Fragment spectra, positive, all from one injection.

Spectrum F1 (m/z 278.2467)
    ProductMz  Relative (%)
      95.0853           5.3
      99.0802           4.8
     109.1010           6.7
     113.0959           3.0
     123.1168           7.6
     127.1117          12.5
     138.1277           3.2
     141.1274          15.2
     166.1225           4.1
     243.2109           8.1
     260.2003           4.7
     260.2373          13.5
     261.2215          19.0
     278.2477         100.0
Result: A weak lead: FA 18:3 amide, C18H31NO, [M+H]+. Retention time: 17.1 min.
Peak formulas, by exact mass: 278.2477 C18H32NO+ (precursor) | 261.2215 C18H29O+ (NH3 lost) | 260.2373 C18H30N+ (H2O lost) | 243.2109 C18H27+ (H2O + NH3 lost) | 166.1225 C10H16NO+ | 141.1274 C9H17O+ | 138.1277 C9H16N+ | 127.1117 C8H15O+ | 123.1168 C9H15+ | 113.0959 C7H13O+ | 109.1010 C8H13+ | 99.0802 C6H11O+ | 95.0853 C7H11+

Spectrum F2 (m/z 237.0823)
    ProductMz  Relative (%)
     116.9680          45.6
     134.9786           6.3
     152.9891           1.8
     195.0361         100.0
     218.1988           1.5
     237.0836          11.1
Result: Likely calcium adduct ion: CaC8H21O3S+. Retention time: 17.4 min.

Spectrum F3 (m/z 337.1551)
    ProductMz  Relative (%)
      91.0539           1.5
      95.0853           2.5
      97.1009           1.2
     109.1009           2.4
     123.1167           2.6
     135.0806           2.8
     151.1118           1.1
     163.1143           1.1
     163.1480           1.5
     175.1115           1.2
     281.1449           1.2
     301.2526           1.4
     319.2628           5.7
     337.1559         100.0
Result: Small ions: 163.1480 C12H19+, 151.1118 C10H15O+, 135.0806 C9H11O+, 123.1167 C9H15+, 109.1009 C8H13+, 97.1009 C7H13+, 95.0853 C7H11+, 91.0539 C7H7+. Retention time: 17.4 min.

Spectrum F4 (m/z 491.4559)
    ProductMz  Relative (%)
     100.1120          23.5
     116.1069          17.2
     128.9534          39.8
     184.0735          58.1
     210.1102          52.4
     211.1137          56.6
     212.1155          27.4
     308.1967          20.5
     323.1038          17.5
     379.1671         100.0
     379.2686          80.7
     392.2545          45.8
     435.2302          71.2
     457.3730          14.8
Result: Small ions: 116.1069 C6H14NO+, 100.1120 C6H14N+. Retention time: 17.5 min.

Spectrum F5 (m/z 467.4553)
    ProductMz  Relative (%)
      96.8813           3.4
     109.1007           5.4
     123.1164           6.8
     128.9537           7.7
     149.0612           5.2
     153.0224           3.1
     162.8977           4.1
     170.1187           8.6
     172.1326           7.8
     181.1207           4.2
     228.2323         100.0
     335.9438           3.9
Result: Tentative composition C29H59N2O2+. Retention time: 17.7 min.
Chance of each structure for C29H58N2O2 [M+H]+: N-[(tetradecanoylamino)methyl]tetradecanamide, CCCCCCCCCCCCCC(=O)NCNC(=O)CCCCCCCCCCCCC, p=0.24 | none of these, p=0.76
Peak formulas, by exact mass: 228.2323 C14H30NO+ | 172.1326 C9H18NO2+ | 123.1164 C9H15+ | 109.1007 C8H13+

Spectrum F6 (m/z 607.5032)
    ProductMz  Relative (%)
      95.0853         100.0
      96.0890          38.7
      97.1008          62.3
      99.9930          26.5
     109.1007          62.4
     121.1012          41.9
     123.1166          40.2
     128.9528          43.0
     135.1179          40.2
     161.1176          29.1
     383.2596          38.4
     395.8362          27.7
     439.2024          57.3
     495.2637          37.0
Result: Small ions: 161.1176 C8H17O3+, 123.1166 C9H15+, 121.1012 C9H13+, 109.1007 C8H13+, 97.1008 C7H13+, 95.0853 C7H11+. Formula candidates: C36H67N2O5+ 0.10; C41H67O3+ 0.08. Retention time: 18.1 min.

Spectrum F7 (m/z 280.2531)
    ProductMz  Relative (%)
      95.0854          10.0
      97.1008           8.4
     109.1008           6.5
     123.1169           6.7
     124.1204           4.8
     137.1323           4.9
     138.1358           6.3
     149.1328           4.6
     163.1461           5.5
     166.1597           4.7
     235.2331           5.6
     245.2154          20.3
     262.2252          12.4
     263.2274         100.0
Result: Neutral losses: NH3 to 263.2274. Retention time: 18.2 min.

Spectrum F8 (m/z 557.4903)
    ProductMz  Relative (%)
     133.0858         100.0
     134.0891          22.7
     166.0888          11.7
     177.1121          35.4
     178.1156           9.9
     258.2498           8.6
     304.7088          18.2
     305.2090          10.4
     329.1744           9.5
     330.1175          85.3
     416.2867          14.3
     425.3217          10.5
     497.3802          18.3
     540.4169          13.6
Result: Small ions: 133.0858 C6H13O3+. Retention time: 18.3 min.

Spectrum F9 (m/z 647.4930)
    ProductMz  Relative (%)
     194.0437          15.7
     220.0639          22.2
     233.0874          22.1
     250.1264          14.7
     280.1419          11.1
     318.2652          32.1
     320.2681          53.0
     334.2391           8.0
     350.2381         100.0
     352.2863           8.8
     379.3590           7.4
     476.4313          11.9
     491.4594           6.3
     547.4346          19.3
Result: Tentative composition C36H68N2NaO6+. This scan alone may not settle the call. Retention time: 18.5 min.

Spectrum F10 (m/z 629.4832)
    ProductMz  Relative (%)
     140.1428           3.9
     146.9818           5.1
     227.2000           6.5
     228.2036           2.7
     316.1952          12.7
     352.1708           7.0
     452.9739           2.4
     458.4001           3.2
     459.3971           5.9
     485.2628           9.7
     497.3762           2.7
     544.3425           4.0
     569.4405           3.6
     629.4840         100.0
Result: Tentative composition C36H66N2NaO5+. Another ion of the same compound would help confirm this. Retention time: 18.5 min.

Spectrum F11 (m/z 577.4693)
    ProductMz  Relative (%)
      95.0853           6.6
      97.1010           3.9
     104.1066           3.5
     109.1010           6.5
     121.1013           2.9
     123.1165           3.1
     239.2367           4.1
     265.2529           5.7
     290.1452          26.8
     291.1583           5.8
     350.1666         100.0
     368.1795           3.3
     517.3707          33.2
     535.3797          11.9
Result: Tentative composition C36H62N2NaO2+. Another ion of the same compound would help confirm this. Some main peaks are unassigned, so the spectrum may be mixed. Retention time: 18.6 min.

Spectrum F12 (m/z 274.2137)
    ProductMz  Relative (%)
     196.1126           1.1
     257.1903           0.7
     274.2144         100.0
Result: Tentative composition C16H29NNaO+. Another ion of the same compound would help confirm this. Retention time: 18.9 min.

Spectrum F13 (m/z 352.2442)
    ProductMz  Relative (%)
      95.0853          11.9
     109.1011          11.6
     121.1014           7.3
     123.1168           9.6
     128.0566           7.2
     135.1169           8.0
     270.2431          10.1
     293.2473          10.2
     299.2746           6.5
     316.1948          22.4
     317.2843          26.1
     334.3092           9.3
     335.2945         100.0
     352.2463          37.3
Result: Small ions: 135.1169 C10H15+, 123.1168 C9H15+, 121.1014 C9H13+, 109.1011 C8H13+, 95.0853 C7H11+. Retention time: 19.0 min.

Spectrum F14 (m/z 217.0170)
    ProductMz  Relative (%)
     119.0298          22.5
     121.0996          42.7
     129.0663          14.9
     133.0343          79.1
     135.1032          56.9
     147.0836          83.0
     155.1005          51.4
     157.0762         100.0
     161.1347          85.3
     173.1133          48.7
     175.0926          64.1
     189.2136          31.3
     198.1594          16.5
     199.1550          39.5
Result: No annotation. Retention time: 19.1 min.

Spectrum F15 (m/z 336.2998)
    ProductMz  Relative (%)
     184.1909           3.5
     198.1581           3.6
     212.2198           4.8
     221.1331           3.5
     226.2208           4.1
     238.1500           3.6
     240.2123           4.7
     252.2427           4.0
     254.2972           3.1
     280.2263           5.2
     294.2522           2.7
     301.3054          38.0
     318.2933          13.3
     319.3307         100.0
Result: Tentative composition C20H38N3O+. This scan alone may not settle the call. Some main peaks are unassigned, so the spectrum may be mixed. Retention time: 19.1 min.

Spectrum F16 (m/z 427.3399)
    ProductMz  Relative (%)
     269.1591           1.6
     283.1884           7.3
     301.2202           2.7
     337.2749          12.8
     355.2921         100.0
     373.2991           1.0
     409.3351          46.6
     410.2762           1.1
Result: Tentative composition C25H47O5+. This scan alone may not settle the call. Some main peaks are unassigned, so the spectrum may be mixed. Retention time: 19.2 min.

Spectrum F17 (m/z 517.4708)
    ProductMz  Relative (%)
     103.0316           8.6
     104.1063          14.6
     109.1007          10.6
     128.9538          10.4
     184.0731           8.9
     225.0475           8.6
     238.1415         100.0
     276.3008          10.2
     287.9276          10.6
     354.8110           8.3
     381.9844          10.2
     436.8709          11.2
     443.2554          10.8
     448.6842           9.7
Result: Small ions: 109.1007 C8H13+, 104.1063 C5H14NO+. Retention time: 19.2 min.

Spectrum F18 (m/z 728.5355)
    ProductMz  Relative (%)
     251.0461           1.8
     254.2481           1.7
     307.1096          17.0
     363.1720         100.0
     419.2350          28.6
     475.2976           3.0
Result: Formula candidates: C44H75NO5P+ 0.29. Retention time: 19.5 min.

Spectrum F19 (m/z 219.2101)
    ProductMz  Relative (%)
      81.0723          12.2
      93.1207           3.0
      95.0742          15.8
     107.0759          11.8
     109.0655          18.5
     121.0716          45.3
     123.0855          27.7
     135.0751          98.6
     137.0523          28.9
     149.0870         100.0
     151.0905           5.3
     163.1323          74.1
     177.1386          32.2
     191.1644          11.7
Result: Ion formula C16H27+; adduct and structure open. This scan alone may not settle the call. Some main peaks are unassigned, so the spectrum may be mixed. Retention time: 19.5 min.

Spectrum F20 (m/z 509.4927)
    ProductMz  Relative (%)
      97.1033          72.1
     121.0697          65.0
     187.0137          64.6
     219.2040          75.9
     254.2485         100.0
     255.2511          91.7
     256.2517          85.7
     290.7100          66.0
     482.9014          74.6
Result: Tentative composition C32H63N2O2+. The selected precursor is its M+2 isotope peak. Retention time: 19.5 min.

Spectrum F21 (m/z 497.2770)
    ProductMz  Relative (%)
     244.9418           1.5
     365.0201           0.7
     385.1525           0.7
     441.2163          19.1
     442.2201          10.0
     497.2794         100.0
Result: Tentatively bis(2,4-ditert-butylphenyl) hydrogen phosphate, CC(C)(C)c1ccc(OP(=O)(O)Oc2ccc(C(C)(C)C)cc2C(C)(C)C)c(C(C)(C)C)c1 (C28H43O4P, [M+Na]+). Likely class: Organic phosphoric acids and derivatives. Another ion of the same compound would help confirm this. Retention time: 19.5 min.
Peak formulas, by exact mass: 497.2794 C28H43NaO4P+ (precursor) | 441.2163 C24H35NaO4P+ (C4H8 lost)

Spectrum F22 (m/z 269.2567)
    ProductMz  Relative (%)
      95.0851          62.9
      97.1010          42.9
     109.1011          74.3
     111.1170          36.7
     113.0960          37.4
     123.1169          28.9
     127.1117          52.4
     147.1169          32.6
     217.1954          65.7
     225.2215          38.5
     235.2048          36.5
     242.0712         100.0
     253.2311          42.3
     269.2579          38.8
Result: Small ions: 109.1011 C8H13+, 97.1010 C7H13+, 95.0851 C7H11+. Retention time: 19.6 min.

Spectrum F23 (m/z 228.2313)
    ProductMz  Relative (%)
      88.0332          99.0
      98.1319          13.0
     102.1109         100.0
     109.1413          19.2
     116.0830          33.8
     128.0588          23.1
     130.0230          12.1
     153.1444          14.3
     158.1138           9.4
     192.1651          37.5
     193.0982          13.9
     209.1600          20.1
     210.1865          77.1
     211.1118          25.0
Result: Tentative composition C14H30NO+. Some main peaks are unassigned, so the spectrum may be mixed. Retention time: 19.8 min.

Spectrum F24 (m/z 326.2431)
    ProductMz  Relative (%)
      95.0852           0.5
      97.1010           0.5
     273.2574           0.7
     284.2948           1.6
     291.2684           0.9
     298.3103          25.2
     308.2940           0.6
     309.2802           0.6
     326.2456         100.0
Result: Ion formula C20H33NNaO+; adduct and structure open. Another ion of the same compound would help confirm this. Retention time: 20.0 min.

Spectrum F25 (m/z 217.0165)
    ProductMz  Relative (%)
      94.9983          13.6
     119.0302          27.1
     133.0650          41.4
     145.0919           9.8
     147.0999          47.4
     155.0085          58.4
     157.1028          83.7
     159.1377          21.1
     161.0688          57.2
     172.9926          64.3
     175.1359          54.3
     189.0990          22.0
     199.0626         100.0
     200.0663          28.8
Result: No annotation. Retention time: 20.1 min.

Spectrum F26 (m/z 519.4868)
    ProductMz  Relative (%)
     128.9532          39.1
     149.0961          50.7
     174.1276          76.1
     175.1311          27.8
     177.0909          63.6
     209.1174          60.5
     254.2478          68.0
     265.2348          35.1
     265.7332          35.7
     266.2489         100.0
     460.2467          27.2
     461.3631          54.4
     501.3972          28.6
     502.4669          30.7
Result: Small ions: 174.1276 C12H16N+, 149.0961 C10H13O+. Formula candidates: C33H63N2O2+ 0.35. Retention time: 20.2 min.

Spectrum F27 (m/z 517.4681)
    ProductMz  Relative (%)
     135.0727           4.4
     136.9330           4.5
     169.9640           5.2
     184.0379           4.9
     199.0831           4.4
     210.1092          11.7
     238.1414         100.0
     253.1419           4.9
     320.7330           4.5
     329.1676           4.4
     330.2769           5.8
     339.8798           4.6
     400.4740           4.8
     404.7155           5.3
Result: Tentative composition C31H62N2NaO2+. Another ion of the same compound would help confirm this. Some main peaks are unassigned, so the spectrum may be mixed. Retention time: 20.3 min.

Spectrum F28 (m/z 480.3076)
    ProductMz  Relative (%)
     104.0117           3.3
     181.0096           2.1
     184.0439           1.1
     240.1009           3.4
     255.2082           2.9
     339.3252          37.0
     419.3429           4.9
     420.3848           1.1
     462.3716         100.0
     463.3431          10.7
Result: Ion formula C23H47NO7P+; adduct and structure open. This scan alone may not settle the call. Some main peaks are unassigned, so the spectrum may be mixed. Retention time: 20.4 min.

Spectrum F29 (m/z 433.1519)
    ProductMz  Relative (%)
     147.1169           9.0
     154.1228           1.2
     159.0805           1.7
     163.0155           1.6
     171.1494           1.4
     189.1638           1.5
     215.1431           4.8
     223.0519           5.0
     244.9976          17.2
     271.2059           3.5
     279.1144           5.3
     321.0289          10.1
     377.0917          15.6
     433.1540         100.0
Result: Neutral losses: C4H8 to 377.0917. Small ions: 171.1494 C9H19N2O+, 154.1228 C9H16NO+, 147.1169 C11H15+. Formula candidates: C24H27NaO4P+ 0.13. Retention time: 20.5 min.

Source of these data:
Organism or sample type: Homo sapiens
Mass spectrometer: LTQ Orbitrap Velos
Method: lipidomics, positive mode
Material: Calu-3 2B4 cells
Treatment: MERS-CoV expressing RFP infection
Time: 18 hours
Study: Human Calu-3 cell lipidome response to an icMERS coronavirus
